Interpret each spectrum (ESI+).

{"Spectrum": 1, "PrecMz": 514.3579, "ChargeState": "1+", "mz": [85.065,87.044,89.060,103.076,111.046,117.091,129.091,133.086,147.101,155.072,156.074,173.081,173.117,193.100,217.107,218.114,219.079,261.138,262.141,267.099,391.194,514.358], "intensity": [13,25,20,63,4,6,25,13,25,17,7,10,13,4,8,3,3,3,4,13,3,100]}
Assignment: By mass alone: 111.046 C6H7O2+, 89.060 C4H9O2+, 87.044 C4H7O2+. Commonly read as 89.060 (polyethylene glycol unit), though other structures fit. No confident formula. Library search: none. RT = 3.4 min

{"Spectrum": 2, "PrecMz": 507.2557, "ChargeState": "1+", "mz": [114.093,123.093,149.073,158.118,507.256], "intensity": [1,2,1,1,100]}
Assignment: Ion formula C22H44KO10+; adduct and structure open. Another ion of the same compound would help confirm this. RT = 3.4 min

{"Spectrum": 3, "PrecMz": 383.2636, "ChargeState": "1+", "mz": [87.045,87.081,89.060,90.063,103.076,104.079,114.092,117.091,131.107,132.110,133.086,147.102,148.105,149.071,175.133,177.112,229.073], "intensity": [2,25,76,4,100,6,2,6,27,3,11,20,2,2,5,3,2], "ion": ["","C5H11O+","C4H9O2+","","C5H11O2+","","","C6H13O2+","C7H15O2+","","C6H13O3+","C7H15O3+","","","C9H19O3+","",""]}
Assignment: [M+H]+ of C18H38O8; best candidate, uncertain: CCCOCCOCCOCCOCCOCCOCCOCCOC. RT = 3.4 min.
Possible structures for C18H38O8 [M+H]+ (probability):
  CCCOCCOCCOCCOCCOCCOCCOCCOC: 0.52
  COCCOCCOCCOCCOCCOCCOCCOC(C)C: 0.13
  not listed: 0.35

{"Spectrum": 4, "PrecMz": 495.2421, "ChargeState": "1+", "mz": [83.050,89.060,101.060,111.044,114.092,127.075,129.055,155.070,156.073,158.117,173.081,174.084,199.096,217.107,218.110,219.076,261.133,262.137,389.180,390.183,433.207,477.232], "intensity": [6,6,3,17,5,3,7,100,10,5,56,6,3,36,4,5,43,6,17,5,8,8], "ion": ["C5H7O+","C4H9O2+","","C6H7O2+","","","C6H9O3+","","","","C8H13O4+","","","C10H17O5+","","","C12H21O6+","","C18H29O9+ (C4H10O3 lost)","","C20H33O10+ (C2H6O2 lost)","C22H37O11+ (H2O lost)"]}
Assignment: Ion formula probably C22H39O12+. Another ion of the same compound would help confirm this. RT = 3.4 min

{"Spectrum": 5, "PrecMz": 498.2902, "ChargeState": "1+", "mz": [83.050,89.060,111.044,114.092,129.055,133.086,137.060,149.071,155.070,156.076,158.120,173.081,177.066,217.107,221.092,261.133,289.112,305.159,349.185,481.264,482.269,498.290], "intensity": [6,25,22,9,9,15,7,7,100,10,8,69,14,39,11,41,31,16,7,21,7,15], "ion": ["C5H7O+","C4H9O2+","C6H7O2+","C6H12NO+","C6H9O3+","C6H13O3+","C8H9O2+","","","","","C8H13O4+","","C10H17O5+","","C12H21O6+","C9H21O10+","C14H25O7+ (C8H19NO4 lost)","C16H29O8+ (C6H15NO3 lost)","C22H41O11+ (NH3 lost)","","C22H44NO11+ (precursor)"]}
Assignment: Ion formula probably C22H44NO11+. RT = 3.5 min

{"Spectrum": 6, "PrecMz": 584.3270, "ChargeState": "1+", "mz": [83.050,111.044,114.092,129.056,155.070,156.074,158.120,173.081,199.099,217.078,217.107,218.114,261.133,262.136,323.169,389.181,433.150,433.207,434.210,477.233,478.237,584.329], "intensity": [4,13,7,5,66,5,3,36,4,3,100,9,26,4,7,8,3,71,16,11,3,9], "ion": ["","C6H7O2+","","C6H9O3+","","","","C8H13O4+","","","C10H17O5+","","C12H21O6+","","C14H27O8+","","","","","","","C26H50NO13+ (precursor)"]}
Assignment: Ion C26H50NO13+, likely [M+NH4]+ of C26H46O13; structure open. RT = 3.5 min.
Possible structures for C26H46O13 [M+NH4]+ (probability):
  CCOCCOCCOC(=O)CCCCC(=O)OCCOCCOC(=O)CCCCC(=O)OCCOCCO (in silico): 0.12
  not listed: 0.88

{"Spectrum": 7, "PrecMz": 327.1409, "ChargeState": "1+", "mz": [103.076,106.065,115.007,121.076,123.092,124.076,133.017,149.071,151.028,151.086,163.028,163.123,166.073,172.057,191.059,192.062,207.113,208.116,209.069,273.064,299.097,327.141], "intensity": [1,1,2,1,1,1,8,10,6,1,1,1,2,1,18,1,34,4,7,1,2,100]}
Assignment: Probably not a sample metabolite as such: calcium adduct ion, CaC14H27N2O2S+. RT = 3.5 min

{"Spectrum": 8, "PrecMz": 477.2317, "ChargeState": "1+", "mz": [83.050,89.060,101.060,103.076,111.044,114.092,127.075,129.055,137.060,149.071,155.070,156.074,173.081,174.084,181.062,199.097,217.107,261.133,289.112,345.154,389.181,433.206], "intensity": [7,3,3,4,15,3,5,5,3,2,100,10,25,3,3,3,19,6,13,2,8,5], "ion": ["C5H7O+","","","C5H11O2+","C6H7O2+","","C7H11O2+","C6H9O3+","","","","","C8H13O4+","","","","C10H17O5+","C12H21O6+","C9H21O10+ (C13H16O lost)","","C18H29O9+ (C4H8O2 lost)","C20H33O10+ (C2H4O lost)"]}
Assignment: Ion C22H37O11+, likely [M+H]+ of C22H36O11; structure open. RT = 3.5 min.
Possible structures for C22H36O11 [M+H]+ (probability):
  O=C1CCCCC(=O)OCCOCCOC(=O)CCCCC(=O)OCCOCCOCCO1 (in silico): 0.20
  not listed: 0.80

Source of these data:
Sample origin: Homo sapiens
Mass spectrometer: Q Exactive
Preparation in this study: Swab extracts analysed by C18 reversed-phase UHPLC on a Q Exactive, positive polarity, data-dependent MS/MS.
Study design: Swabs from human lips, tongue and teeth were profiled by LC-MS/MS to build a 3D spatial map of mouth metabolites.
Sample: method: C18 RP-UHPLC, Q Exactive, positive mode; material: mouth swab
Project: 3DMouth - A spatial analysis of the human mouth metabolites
